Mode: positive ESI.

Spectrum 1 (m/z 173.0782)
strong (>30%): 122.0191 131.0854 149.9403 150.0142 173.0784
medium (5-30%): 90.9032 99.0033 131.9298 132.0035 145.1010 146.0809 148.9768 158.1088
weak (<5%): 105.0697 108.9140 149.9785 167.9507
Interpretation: Composition C6H14NaO4+; not identified further. Another ion of the same compound would help confirm this. Some main peaks are unassigned, so the spectrum may be mixed. RT 2.7 min.

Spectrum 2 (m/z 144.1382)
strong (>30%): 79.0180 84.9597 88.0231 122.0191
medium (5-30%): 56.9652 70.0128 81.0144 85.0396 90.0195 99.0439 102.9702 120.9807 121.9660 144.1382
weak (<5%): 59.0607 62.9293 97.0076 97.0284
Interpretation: Tentative composition C8H18NO+. Some main peaks are unassigned, so the spectrum may be mixed. RT 2.9 min.

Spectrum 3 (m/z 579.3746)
strong (>30%): 182.0811 [C9H12NO3+] 263.1748 [C15H23N2O2+] 293.1852 [C16H25N2O3+] 526.3267 [C30H44N3O5+] 561.3648 [C30H49N4O6+]
medium (5-30%): 95.0854 [C7H11+] 237.1357 [C13H19NO3+•] 252.1594 [C14H22NO3+] 270.1693 [C14H24NO4+] 282.1691 [C15H24NO4+] 300.1797 [C15H26NO5+] 500.3485 [C29H46N3O4+] 518.3580 [C29H48N3O5+] 527.3313 536.3687 [C29H50N3O6+] 543.3543 [C30H47N4O5+] 544.3391 [C30H46N3O6+] 562.3615
Interpretation: C30H51N4O7+; most likely C30H50N4O7 as [M+H]+. No structure assigned. Confidence 0.84. RT 2.7 min.

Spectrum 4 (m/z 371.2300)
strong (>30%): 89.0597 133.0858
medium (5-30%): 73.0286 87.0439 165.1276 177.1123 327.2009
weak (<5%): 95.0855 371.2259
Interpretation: By mass alone: 165.1276 C11H17O+, 133.0858 C6H13O3+, 89.0597 C4H9O2+, 87.0439 C4H7O2+, 73.0286 C3H5O2+. No formula scored well. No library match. RT 2.7 min.

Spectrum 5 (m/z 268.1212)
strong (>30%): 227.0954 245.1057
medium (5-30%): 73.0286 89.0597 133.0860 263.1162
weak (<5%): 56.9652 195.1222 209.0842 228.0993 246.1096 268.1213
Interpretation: Reads as metal adduct ion. Confidence 0.55. RT 2.6 min.

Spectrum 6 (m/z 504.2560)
strong (>30%): 504.2566 [precursor]
medium (5-30%): 89.0597 [C4H9O2+] 292.1514 [C14H23NNaO4+] 322.1621 [C15H25NNaO5+] 486.2444 [C25H37NNaO7+]
weak (<5%): 70.0654 [C4H8N+] 73.0286 [C3H5O2+] 84.0808 [C5H10N+] 86.0965 87.0438 133.0858 [C6H13O3+] 177.1118 235.0937 [C11H16NaO4+] 260.1768 290.1374 293.1541 304.1511 [C15H23NNaO4+] 323.1643
Interpretation: C25H39NNaO8+; most likely C25H39NO8 as [M+Na]+. No structure assigned. Confidence 0.86. RT 2.7 min.

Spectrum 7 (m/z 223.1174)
strong (>30%): 73.0286 [C3H5O2+] 89.0597 [C4H9O2+]
medium (5-30%): 113.9638 131.9742 133.0860 [C6H13O3+] 141.9585 155.9747 156.9824 159.9693 177.9559 195.1225 [C8H19O5+] 200.9721
weak (<5%): 151.0970 174.9929 176.9803 199.9963
Interpretation: [M+H]+ of C9H18O6; best candidate, uncertain: 2-[2-[2-(2-hydroxyethoxy)ethoxy]ethoxy]ethyl formate, O=COCCOCCOCCOCCO. Likely class: Carboxylic acids and derivatives. Confidence 0.51. RT 2.8 min.
Chance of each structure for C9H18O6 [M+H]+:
2-[2-[2-(2-hydroxyethoxy)ethoxy]ethoxy]ethyl formate, O=COCCOCCOCCOCCO (51%)
none of these (49%)

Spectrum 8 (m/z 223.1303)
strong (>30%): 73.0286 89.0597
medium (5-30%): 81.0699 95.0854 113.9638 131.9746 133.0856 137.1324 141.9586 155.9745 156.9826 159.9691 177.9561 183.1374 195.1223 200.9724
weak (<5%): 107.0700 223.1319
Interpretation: By mass alone: 137.1324 C10H17+, 95.0854 C7H11+, 89.0597 C4H9O2+, 81.0699 C6H9+, 73.0286 C3H5O2+. No formula scored well. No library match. RT 2.9 min.

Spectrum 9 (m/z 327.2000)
strong (>30%): 89.0597 [C4H9O2+ from *CCOCCO] 133.0858 [C6H13O3+ from *CCOCCOCCO]
medium (5-30%): 73.0286 [C3H5O2+] 81.0699 [C6H9+] 87.0439 [C4H7O2+] 135.0801 [C9H11O+] 177.1123 [C8H17O4+ from *CCOCCOCCOCCO] 283.1744 [C12H27O7+] 327.1964
weak (<5%): 105.0697 107.0492 [C7H7O+] 107.0854 121.0645 149.0957 [C10H13O+] 158.0072 161.0961 199.1474 281.1897
Interpretation: [M+H]+ of C14H30O8, probably heptaethylene glycol, OCCOCCOCCOCCOCCOCCOCCO. Confidence 0.71. RT 2.9 min.
Chance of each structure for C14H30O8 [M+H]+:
heptaethylene glycol, OCCOCCOCCOCCOCCOCCOCCO (71%)
none of these (29%)

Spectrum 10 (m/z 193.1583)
strong (>30%): 55.0547 [C4H7+] 58.0655 67.0545 [C5H7+] 69.0338 [C4H5O+] 81.0700 [C6H9+] 87.0440 95.0855 [C7H11+] 97.0647 [C6H9O+] 135.0439 193.1583 [precursor]
medium (5-30%): 55.0183 [C3H3O+] 69.0701 [C5H9+] 83.0855 [C6H11+] 105.0698 [C8H9+] 109.1009 [C8H13+] 119.0855 [C9H11+] 133.1012 [C10H13+] 175.1483 [C13H19+]
Interpretation: Composition C13H21O+; not identified further. Confidence 1.00. RT 2.8 min.

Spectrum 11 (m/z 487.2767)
strong (>30%): 487.2774 [precursor]
medium (5-30%): 218.1151 [C11H17NNaO2+] 274.1103 304.1202 304.1517 [C15H23NNaO4+] 322.1620 [C15H25NNaO5+] 469.2665 [C25H38N2NaO5+]
weak (<5%): 73.0286 [C3H5O2+] 89.0596 133.0859 188.1038 [C10H15NNaO+] 204.0325 260.0947 275.1130 286.1100 292.1514 [C14H23NNaO4+] 305.1232 323.1635
Interpretation: C25H40N2NaO6+; most likely C25H40N2O6 as [M+Na]+. No structure assigned. Another ion of the same compound would help confirm this. Confidence 0.78. RT 2.6 min.

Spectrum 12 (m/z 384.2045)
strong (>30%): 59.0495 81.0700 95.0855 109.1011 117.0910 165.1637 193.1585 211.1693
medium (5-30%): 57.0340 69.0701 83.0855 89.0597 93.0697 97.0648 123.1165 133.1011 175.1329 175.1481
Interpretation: By mass alone: 165.1637 C12H21+, 133.1011 C10H13+, 123.1165 C9H15+, 117.0910 C6H13O2+, 109.1011 C8H13+, 97.0648 C6H9O+, 95.0855 C7H11+, 93.0697 C7H9+, 89.0597 C4H9O2+, 83.0855 C6H11+, 81.0700 C6H9+, 69.0701 C5H9+, 59.0495 C3H7O+, 57.0340 C3H5O+. Tentative formulas, best first: C16H34NO7S+ 0.36. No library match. RT 2.7 min.

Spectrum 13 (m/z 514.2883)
strong (>30%): 514.2883 [precursor]
medium (5-30%): 182.0811 [C9H12NO3+] 282.1693 [C15H24NO4+] 289.1880 [C15H26N2NaO2+] 300.1799 [C15H26NO5+] 302.1830 [C15H25N3NaO2+] 315.1670 [C16H24N2NaO3+] 332.1943 [C16H27N3NaO3+] 453.2719 [C25H38N2NaO4+] 471.2841 [C25H40N2NaO5+] 478.2799 496.2831 497.2613 [C26H38N2NaO6+]
weak (<5%): 252.1595 [C14H22NO3+] 270.1688 [C14H24NO4+] 285.1562 [C15H22N2NaO2+] 446.2530 479.2535
Interpretation: Tentative composition C26H41N3NaO6+. Another ion of the same compound would help confirm this. Confidence 0.88. RT 2.9 min.

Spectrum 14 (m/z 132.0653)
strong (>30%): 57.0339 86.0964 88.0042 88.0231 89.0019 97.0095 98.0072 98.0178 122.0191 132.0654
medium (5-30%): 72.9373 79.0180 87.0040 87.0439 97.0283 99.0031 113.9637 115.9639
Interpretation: Tentative composition C5H10NO3+. This spectrum alone may not be enough to confirm it. Some main peaks are unassigned, so the spectrum may be mixed. RT 2.7 min.

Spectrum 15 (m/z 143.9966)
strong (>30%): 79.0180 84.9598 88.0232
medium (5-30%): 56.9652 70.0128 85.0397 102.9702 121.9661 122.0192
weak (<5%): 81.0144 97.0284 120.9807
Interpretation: By mass alone: 79.0180 C5H3O+. No formula scored well. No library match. RT 2.8 min.

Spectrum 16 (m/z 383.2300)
strong (>30%): 218.1152 [C11H17NNaO2+] 383.2306 [precursor]
medium (5-30%): 200.1282 [C10H18NO3+]
weak (<5%): 73.0288 81.0702 121.1013 188.1046 201.1314 219.1192
Interpretation: Tentative composition C21H32N2NaO3+. Confidence 0.81. RT 2.9 min.

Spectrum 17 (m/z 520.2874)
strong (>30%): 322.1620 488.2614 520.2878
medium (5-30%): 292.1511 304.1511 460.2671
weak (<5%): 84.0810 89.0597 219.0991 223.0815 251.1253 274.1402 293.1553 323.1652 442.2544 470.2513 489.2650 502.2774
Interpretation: Mass differences fit CH4O to 488.2614, C2H4O2 to 460.2671. Tentative formulas, best first: C26H43NNaO8+ 0.30. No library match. RT 2.8 min.

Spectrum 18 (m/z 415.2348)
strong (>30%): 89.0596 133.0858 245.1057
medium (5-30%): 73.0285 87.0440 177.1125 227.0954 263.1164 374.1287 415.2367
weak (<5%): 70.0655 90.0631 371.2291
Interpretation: By mass alone: 133.0858 C6H13O3+, 89.0596 C4H9O2+, 87.0440 C4H7O2+, 73.0285 C3H5O2+. No formula scored well. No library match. RT 2.7 min.

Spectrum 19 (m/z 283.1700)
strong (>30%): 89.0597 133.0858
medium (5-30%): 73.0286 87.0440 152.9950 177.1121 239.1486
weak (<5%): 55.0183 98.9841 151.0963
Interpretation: By mass alone: 133.0858 C6H13O3+, 89.0597 C4H9O2+, 87.0440 C4H7O2+, 73.0286 C3H5O2+. No formula scored well. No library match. RT 2.7 min.

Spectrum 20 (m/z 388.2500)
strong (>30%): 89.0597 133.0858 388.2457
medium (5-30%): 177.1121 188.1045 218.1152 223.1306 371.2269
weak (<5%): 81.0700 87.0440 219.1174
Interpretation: By mass alone: 133.0858 C6H13O3+, 89.0597 C4H9O2+. No formula scored well. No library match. RT 2.8 min.

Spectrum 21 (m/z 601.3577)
strong (>30%): 332.1938 [C16H27N3NaO3+] 601.3568 [precursor]
medium (5-30%): 86.0964 [C5H12N+] 302.1835 [C15H25N3NaO2+] 333.1970
weak (<5%): 70.0652 [C4H8N+] 72.0809 [C4H10N+] 84.0806 [C5H10N+] 89.0595 110.0712 120.0803 147.0883 172.9932 174.0758 179.0266 184.0736 233.1142 583.3455 [C30H48N4NaO6+]
Interpretation: C30H50N4NaO7+; most likely C30H50N4O7 as [M+Na]+. No structure assigned. Another ion of the same compound would help confirm this. Confidence 0.76. RT 2.7 min.

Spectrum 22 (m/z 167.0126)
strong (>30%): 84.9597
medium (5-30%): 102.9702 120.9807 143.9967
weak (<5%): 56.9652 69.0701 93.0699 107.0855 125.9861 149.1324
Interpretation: Reads as inorganic or metal-containing ion. Confidence 0.80. RT 2.9 min.

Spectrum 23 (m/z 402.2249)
strong (>30%): 218.1152 [C11H17NNaO2+] 384.2145 [C21H31NNaO4+] 402.2251 [precursor]
medium (5-30%): 188.1044 [C10H15NNaO+] 219.0989 [C11H16NaO3+] 356.2198 [C20H31NNaO3+] 385.2174
weak (<5%): 121.1008 219.1187 237.1089
Interpretation: Tentative composition C21H33NNaO5+. Confidence 0.87. RT 2.8 min.

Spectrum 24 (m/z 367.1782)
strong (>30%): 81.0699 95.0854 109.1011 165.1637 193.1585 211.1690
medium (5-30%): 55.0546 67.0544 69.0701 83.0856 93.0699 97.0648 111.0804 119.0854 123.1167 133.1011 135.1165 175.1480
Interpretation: Tentative formulas, best first: C16H31O7S+ 0.85. The first would be C16H30O7S as [M+H]+. If C16H31O7S+: fragments: 211.1690 C13H23O2+, 193.1585 C13H21O+, 175.1480 C13H19+, 165.1637 C12H21+, 135.1165 C10H15+, 133.1011 C10H13+, 123.1167 C9H15+, 119.0854 C9H11+, 111.0804 C7H11O+, 109.1011 C8H13+, 97.0648 C6H9O+, 95.0854 C7H11+, 93.0699 C7H9+, 83.0856 C6H11+, 81.0699 C6H9+, 69.0701 C5H9+, 67.0544 C5H7+, 55.0546 C4H7+. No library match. RT 2.8 min.

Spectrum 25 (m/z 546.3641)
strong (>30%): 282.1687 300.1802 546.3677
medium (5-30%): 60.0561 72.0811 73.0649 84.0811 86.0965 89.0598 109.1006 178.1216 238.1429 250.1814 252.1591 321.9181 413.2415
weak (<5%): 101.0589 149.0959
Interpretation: By mass alone: 149.0959 C10H13O+, 109.1006 C8H13+, 89.0598 C4H9O2+, 86.0965 C5H12N+, 84.0811 C5H10N+, 73.0649 C4H9O+, 72.0811 C4H10N+. No formula scored well. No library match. RT 2.8 min.

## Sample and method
Source given for the study: environmental samples
Instrument: Q Exactive
Preparation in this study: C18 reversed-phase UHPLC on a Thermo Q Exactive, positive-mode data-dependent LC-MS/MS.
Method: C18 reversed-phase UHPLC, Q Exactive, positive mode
Title: EMP 500 Metabolomics
Keywords: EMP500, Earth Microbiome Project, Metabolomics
